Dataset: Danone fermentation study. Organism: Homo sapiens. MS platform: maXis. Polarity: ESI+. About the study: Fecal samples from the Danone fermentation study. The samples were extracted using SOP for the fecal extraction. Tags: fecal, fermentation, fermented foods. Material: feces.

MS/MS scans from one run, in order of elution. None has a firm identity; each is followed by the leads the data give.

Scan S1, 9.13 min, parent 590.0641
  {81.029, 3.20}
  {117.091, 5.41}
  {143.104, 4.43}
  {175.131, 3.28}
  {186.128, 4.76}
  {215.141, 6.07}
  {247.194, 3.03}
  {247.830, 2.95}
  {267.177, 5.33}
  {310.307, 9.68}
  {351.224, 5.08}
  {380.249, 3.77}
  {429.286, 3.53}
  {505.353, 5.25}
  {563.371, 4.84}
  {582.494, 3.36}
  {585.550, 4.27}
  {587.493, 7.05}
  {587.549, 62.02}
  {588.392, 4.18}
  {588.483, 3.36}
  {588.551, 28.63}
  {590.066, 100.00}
Reads as inorganic or metal-containing ion. Estimated probability 0.80.

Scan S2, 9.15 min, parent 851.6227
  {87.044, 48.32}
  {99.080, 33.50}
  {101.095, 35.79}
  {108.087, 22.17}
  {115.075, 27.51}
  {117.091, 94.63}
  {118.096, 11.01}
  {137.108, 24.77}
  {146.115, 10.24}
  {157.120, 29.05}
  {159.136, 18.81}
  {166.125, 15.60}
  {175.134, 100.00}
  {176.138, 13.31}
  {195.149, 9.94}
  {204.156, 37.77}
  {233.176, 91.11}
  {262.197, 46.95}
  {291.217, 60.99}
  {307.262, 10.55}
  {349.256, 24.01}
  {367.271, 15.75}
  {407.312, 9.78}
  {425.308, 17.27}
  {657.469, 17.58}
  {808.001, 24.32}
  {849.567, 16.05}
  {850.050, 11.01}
Fragments with one fitting formula: 137.108 C8H13N2+, 87.044 C4H7O2+. No formula scored well. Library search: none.

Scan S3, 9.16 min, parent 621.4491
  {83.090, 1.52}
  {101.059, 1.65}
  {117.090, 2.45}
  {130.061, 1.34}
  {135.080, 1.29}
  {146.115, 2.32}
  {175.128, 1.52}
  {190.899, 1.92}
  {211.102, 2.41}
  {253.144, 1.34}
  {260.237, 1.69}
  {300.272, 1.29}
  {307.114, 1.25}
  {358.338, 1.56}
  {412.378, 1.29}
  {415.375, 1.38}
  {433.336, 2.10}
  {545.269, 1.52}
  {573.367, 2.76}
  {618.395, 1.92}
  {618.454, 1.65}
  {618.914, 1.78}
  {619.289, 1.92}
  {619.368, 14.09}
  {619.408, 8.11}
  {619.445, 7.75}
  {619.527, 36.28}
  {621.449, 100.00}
Best ion formula, uncertain: C38H62NaO5+. This ion alone may not settle the call.

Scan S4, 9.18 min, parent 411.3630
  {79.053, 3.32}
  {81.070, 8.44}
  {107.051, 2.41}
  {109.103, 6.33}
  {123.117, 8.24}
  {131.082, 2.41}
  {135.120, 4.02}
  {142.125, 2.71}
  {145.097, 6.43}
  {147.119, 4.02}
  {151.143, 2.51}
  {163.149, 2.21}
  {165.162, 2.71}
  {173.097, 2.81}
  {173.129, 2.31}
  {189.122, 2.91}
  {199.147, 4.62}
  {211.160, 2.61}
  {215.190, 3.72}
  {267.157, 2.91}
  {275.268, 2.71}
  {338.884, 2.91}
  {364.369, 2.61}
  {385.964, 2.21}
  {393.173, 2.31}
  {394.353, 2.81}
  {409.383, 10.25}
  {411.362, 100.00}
Ion formula C29H47O+; adduct and structure open. This scan alone may not settle the call.

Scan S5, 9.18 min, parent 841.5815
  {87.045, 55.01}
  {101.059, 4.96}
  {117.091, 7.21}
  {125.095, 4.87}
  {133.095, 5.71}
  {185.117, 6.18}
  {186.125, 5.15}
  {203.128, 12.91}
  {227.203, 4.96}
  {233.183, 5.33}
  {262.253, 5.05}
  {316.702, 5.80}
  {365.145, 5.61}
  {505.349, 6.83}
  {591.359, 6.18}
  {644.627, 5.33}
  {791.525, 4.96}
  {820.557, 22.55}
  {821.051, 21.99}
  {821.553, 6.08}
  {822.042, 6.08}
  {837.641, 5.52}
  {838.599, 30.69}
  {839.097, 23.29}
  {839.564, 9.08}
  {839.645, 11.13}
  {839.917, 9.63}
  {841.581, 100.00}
Fragments with one fitting formula: 117.091 C6H13O2+, 87.045 C4H7O2+. No formula scored well. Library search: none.

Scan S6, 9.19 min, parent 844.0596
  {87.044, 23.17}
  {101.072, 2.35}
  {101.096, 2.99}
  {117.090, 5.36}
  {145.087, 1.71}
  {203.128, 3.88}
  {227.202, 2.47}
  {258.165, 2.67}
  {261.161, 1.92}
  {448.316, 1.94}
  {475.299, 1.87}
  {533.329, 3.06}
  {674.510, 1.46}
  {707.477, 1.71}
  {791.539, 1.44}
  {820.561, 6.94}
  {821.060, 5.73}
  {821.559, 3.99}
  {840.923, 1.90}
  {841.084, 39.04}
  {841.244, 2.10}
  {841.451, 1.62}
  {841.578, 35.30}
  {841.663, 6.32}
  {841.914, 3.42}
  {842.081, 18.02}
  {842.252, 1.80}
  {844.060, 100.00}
Fragments with one fitting formula: 101.072 C4H9N2O+, 87.044 C4H7O2+. No formula scored well. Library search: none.

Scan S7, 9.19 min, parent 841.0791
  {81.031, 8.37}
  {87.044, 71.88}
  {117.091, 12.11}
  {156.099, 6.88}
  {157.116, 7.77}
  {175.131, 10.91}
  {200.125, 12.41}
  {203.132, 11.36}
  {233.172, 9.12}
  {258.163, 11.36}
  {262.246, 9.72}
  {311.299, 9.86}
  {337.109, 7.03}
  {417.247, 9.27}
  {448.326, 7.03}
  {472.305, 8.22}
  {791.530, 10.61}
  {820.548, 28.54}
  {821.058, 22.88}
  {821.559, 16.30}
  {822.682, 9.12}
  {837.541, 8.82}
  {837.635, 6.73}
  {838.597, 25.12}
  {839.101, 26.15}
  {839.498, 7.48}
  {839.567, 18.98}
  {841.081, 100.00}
Fragments with one fitting formula: 117.091 C6H13O2+, 87.044 C4H7O2+. No formula scored well. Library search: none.

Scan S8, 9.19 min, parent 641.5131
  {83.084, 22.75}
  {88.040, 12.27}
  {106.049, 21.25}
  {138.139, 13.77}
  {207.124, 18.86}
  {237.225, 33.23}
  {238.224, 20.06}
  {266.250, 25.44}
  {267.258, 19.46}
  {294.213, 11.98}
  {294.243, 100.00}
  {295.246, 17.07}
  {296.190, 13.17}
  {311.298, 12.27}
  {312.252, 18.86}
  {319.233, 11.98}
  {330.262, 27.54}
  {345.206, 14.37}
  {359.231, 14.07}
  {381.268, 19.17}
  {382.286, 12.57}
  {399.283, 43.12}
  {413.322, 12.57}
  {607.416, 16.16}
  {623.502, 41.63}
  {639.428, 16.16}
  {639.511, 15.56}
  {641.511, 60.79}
Best ion formula, uncertain: C36H69N2O7+. This scan alone may not settle the call.

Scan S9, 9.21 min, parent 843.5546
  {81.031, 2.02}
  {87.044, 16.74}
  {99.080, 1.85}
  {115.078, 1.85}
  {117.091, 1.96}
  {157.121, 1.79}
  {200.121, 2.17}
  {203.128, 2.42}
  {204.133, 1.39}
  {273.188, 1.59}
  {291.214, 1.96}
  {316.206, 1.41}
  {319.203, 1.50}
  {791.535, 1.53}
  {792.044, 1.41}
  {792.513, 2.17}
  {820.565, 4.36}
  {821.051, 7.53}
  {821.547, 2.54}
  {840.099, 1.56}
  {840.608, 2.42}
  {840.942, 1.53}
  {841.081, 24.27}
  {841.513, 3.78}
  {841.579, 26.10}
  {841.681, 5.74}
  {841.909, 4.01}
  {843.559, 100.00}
Fragments with one fitting formula: 117.091 C6H13O2+, 87.044 C4H7O2+. No formula scored well. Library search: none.

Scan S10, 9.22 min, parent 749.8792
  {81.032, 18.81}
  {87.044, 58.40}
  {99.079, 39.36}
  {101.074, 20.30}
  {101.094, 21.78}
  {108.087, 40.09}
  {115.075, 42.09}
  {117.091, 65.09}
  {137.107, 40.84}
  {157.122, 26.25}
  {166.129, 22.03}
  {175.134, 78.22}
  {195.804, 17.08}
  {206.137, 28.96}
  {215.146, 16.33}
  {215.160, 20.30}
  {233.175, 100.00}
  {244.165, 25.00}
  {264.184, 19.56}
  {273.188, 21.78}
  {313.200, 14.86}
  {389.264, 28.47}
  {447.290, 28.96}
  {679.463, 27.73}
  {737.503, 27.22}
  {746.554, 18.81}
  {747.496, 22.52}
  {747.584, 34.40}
Fragments with one fitting formula: 137.107 C8H13N2+, 87.044 C4H7O2+. No formula scored well. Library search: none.

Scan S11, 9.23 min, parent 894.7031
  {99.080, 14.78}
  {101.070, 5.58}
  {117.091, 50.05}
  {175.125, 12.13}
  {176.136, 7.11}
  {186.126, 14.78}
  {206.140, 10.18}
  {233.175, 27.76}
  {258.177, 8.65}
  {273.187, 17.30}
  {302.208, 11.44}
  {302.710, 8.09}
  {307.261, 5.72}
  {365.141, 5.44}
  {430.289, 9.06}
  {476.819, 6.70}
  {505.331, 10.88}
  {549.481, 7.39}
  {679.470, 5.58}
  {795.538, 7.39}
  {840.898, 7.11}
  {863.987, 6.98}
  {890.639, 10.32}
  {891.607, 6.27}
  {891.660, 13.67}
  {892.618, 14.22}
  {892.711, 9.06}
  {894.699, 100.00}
Ion formula C50H97NNaO10+; adduct and structure open. This ion alone may not settle the call.

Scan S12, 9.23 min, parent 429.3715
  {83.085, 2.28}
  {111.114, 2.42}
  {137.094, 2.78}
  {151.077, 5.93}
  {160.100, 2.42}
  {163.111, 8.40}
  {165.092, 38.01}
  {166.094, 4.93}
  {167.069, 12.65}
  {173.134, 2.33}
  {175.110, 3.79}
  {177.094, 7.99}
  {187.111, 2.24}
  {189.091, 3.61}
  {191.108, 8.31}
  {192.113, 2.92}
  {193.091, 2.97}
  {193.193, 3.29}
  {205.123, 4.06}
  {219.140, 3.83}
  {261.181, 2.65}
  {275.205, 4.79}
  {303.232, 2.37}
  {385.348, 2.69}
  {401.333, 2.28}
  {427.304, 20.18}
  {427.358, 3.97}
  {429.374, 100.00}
Ion formula C29H49O2+; adduct and structure open.

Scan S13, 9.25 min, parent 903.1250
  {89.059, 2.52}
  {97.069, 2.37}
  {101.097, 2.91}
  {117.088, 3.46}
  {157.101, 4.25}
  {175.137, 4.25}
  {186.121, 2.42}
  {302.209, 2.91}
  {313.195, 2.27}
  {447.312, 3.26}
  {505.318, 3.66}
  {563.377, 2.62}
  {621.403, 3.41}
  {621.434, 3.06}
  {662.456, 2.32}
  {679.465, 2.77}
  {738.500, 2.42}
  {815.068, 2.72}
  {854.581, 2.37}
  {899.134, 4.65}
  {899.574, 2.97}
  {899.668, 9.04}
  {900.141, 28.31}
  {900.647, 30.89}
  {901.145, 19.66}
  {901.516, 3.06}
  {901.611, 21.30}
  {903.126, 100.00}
Fragments with one fitting formula: 157.101 C12H13+, 89.059 C4H9O2+. No formula scored well. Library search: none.

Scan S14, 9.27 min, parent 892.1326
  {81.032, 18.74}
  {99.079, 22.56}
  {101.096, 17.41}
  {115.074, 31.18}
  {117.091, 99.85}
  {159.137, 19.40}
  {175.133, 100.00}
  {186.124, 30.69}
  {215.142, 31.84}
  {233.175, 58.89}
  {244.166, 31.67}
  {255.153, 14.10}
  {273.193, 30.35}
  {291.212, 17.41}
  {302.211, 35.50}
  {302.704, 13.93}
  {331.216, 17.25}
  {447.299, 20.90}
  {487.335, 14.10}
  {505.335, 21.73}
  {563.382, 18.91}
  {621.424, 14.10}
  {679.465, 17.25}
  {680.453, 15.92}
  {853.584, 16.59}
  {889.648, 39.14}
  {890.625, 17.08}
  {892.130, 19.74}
Fragments with one fitting formula: 117.091 C6H13O2+, 101.096 C6H13O+. No formula scored well. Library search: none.

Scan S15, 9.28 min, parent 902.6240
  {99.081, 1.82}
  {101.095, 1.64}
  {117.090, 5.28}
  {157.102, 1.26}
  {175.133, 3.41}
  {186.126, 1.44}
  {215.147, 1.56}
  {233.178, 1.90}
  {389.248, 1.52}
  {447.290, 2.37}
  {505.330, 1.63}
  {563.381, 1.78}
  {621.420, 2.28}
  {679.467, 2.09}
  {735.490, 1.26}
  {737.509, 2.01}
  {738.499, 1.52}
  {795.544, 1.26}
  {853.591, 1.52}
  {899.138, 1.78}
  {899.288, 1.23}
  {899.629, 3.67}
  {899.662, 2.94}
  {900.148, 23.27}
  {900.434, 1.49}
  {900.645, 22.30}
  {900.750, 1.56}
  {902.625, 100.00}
Fragments with one fitting formula: 157.102 C12H13+, 99.081 C6H11O+. No formula scored well. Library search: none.

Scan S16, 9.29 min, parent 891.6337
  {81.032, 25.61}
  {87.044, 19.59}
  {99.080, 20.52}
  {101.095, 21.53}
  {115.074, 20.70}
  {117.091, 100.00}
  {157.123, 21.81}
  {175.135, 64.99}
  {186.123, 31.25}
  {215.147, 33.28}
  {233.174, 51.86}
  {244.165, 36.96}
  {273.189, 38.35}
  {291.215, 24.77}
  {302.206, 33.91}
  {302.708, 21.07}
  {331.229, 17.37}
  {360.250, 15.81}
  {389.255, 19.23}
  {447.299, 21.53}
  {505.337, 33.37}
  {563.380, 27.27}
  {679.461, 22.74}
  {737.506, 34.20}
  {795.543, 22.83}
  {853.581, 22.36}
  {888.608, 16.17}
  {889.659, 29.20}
Fragments with one fitting formula: 157.123 C9H17O2+, 117.091 C6H13O2+, 87.044 C4H7O2+. No formula scored well. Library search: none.

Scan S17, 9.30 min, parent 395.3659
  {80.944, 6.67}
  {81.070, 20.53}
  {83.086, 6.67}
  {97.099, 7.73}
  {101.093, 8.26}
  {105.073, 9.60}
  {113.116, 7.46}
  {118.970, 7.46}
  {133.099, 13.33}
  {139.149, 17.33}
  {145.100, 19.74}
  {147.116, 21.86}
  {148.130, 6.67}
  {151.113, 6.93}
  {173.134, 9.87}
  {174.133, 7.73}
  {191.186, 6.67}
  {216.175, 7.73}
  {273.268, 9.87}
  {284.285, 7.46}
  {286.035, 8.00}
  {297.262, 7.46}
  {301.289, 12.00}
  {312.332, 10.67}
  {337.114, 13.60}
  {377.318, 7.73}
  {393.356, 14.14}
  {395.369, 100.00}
Ion formula C29H47+; adduct and structure open. This scan alone may not settle the call.

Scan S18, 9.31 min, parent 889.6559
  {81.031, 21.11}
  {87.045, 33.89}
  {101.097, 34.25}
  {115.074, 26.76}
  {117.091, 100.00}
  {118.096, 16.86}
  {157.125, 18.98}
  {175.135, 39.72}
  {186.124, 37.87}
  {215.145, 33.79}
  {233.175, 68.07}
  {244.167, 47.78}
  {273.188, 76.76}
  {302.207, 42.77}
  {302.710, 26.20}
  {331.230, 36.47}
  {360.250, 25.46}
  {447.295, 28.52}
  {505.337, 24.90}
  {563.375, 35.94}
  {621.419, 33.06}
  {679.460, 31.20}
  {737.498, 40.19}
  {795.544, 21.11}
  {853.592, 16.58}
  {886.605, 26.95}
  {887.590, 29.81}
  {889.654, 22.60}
Fragments with one fitting formula: 101.097 C6H13O+, 87.045 C4H7O2+. No formula scored well. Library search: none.

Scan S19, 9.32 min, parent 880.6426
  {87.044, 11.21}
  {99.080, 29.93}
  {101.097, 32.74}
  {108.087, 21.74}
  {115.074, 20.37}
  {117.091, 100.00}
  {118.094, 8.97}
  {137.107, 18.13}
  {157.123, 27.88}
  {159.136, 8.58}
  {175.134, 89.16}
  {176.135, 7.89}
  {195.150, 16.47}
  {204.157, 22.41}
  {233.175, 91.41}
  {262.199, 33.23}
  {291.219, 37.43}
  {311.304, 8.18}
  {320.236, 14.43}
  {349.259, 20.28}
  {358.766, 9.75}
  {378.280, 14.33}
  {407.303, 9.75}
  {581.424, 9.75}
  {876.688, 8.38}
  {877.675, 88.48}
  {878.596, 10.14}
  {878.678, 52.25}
Fragments with one fitting formula: 157.123 C9H17O2+, 137.107 C8H13N2+, 101.097 C6H13O+, 87.044 C4H7O2+. No formula scored well. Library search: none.
